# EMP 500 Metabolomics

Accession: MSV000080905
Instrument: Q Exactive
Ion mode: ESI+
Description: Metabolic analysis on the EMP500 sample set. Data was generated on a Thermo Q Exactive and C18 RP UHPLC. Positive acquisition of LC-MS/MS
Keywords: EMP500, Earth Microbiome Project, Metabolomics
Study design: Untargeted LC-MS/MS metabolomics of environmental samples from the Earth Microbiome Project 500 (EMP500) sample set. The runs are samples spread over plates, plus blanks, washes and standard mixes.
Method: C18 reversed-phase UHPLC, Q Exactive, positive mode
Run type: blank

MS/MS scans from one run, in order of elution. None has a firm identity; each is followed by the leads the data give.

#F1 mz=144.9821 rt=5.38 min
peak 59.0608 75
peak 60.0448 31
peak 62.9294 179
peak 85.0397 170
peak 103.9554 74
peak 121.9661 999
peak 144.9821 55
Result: Likely inorganic or metal-containing ion. A better scan would help confirm this. (p = 0.78)

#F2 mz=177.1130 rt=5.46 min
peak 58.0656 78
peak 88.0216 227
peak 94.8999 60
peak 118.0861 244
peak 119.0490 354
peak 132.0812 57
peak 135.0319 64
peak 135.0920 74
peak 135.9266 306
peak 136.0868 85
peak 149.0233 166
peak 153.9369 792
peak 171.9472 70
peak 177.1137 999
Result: Best ion formula, uncertain: C9H13N4+. This spectrum alone may not be enough to confirm it.

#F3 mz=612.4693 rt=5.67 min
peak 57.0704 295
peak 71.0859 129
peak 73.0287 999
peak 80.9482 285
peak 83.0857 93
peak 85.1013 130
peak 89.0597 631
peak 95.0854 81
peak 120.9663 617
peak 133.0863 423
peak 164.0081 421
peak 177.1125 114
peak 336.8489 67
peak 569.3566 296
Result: C31H66NO10+; most likely C31H62O10 as [M+NH4]+. No structure assigned. A better scan would help confirm this. (p = 0.84)

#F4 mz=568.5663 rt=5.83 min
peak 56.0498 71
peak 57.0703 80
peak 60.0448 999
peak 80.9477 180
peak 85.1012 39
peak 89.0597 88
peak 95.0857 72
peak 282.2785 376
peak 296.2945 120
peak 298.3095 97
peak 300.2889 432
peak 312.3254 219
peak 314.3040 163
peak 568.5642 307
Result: Peaks explained: 300.2889 C18H38NO2+, 60.0448 C2H6NO+. Best ion formula, uncertain: C36H74NO3+. (p = 0.64)

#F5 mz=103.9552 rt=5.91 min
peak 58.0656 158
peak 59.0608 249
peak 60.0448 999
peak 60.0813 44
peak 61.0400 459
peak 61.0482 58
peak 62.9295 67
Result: No formula scored well. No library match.
